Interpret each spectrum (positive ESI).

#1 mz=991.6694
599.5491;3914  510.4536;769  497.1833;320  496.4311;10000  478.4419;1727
Ion formula C48H101N2O14P2+; adduct and structure open. A better scan would help confirm this. Confidence 0.96. It comes off at 7.6 min.
Assigned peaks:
  599.5491 C37H76O3P+

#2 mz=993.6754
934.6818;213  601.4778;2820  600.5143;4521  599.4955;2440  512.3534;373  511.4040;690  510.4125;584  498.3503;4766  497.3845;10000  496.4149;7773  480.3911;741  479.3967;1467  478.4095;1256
Tentative composition C48H101N2O14P2+. The selected precursor is its M+2 isotope peak. Confidence 0.83. It comes off at 7.6 min.

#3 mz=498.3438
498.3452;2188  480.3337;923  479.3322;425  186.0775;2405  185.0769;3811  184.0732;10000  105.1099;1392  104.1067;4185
Tentative composition C24H51NO7P+. The selected precursor is its M+2 isotope peak. Confidence 0.52. It comes off at 7.7 min.

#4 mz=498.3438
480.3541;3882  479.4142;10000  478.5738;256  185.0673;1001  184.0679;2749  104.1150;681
Tentative composition C24H51NO7P+. The selected precursor is its M+2 isotope peak. It comes off at 7.7 min.

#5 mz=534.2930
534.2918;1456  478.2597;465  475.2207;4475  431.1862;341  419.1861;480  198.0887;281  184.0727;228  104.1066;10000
A weak lead: LPC 16:0, C24H50NO7P, [M+K]+. Confidence 0.51. It comes off at 7.7 min.
Assigned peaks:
  534.2918 precursor
  475.2207 C21H41KO7P+ (loss of C3H9N)
  104.1066 C5H14NO+

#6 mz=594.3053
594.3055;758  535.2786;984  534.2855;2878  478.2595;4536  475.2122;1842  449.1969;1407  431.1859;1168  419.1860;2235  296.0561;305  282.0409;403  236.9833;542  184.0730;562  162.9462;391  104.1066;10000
Precursor loses C2H4O2 to 534.2855. Low-mass fragments fit 104.1066 C5H14NO+. Commonly read as 104.1066 (choline), though other structures fit. It comes off at 7.7 min.

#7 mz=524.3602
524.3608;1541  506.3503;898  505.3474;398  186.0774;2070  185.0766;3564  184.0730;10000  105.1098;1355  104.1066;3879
Ion formula C26H53NO7P+; adduct and structure open. The selected precursor is its M+2 isotope peak. Confidence 0.92. It comes off at 7.8 min.

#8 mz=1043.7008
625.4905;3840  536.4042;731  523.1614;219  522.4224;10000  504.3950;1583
Tentative composition C52H105N2O14P2+. A better scan would help confirm this. Much of the strong signal is not assigned to this ion. It comes off at 7.8 min.

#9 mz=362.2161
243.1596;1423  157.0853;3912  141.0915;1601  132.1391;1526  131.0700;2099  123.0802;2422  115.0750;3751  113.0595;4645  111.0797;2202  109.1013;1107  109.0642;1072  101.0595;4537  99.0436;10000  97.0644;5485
Ion C17H32NO7+, likely [M+NH4]+ of C17H28O7; structure open. Confidence 0.80. It comes off at 7.9 min.
Assigned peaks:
  157.0853 C8H13O3+
  141.0915 C8H13O2+
  131.0700 C6H11O3+
  123.0802 C8H11O+
  115.0750 C6H11O2+
  113.0595 C6H9O2+
  111.0797 C7H11O+
  109.1013 C8H13+
  109.0642 C7H9O+
  101.0595 C5H9O2+
  99.0436 C5H7O2+
  97.0644 C6H9O+

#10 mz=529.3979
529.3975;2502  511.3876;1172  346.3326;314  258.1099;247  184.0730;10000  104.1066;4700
Precursor loses H2O to 511.3876. Formula candidates: C32H53N2O4+, score 0.84; C25H58N2O7P+, score 0.16. Top candidate: [M+H]+ of C32H52N2O4. Assuming C32H53N2O4+: peaks explained: 511.3876 C32H51N2O3+, 104.1066 C5H14NO+. It comes off at 7.9 min.

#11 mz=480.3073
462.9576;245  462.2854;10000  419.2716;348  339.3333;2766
Tentative composition C23H47NO7P+. Much of the strong signal is not assigned to this ion. It comes off at 8.0 min.

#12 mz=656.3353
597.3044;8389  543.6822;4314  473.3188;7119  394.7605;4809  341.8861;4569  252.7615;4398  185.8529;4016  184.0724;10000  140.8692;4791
Tentative composition C33H54NO8P2+. The selected precursor is its M+2 isotope peak. It comes off at 8.1 min.

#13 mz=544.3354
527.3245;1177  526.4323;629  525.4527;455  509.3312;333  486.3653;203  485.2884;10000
Ion formula C26H52NNaO7P+; adduct and structure open. A better scan would help confirm this. It comes off at 8.1 min.

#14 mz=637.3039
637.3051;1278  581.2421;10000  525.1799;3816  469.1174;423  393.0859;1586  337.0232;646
Tentative composition C33H51O8P2+. This ion alone may not settle the call. Confidence 0.71. It comes off at 8.1 min.
Assigned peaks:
  637.3051 precursor
  581.2421 C29H43O8P2+ (loss of C4H8)
  525.1799 C25H35O8P2+
  469.1174 C21H27O8P2+
  393.0859 C15H23O8P2+
  337.0232 C11H15O8P2+

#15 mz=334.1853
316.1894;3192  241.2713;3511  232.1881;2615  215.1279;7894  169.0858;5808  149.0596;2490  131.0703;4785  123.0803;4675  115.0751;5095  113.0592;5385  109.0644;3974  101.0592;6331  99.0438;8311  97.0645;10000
Ion C15H28NO7+, likely [M+NH4]+ of C15H24O7; structure open. A better scan would help confirm this. Confidence 0.71. It comes off at 8.1 min.
Assigned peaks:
  215.1279 C11H19O4+
  169.0858 C9H13O3+
  149.0596 C9H9O2+
  131.0703 C6H11O3+
  123.0803 C8H11O+
  115.0751 C6H11O2+
  113.0592 C6H9O2+
  109.0644 C7H9O+
  101.0592 C5H9O2+
  99.0438 C5H7O2+
  97.0645 C6H9O+

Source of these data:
Instrument: LTQ Velos ETD
Run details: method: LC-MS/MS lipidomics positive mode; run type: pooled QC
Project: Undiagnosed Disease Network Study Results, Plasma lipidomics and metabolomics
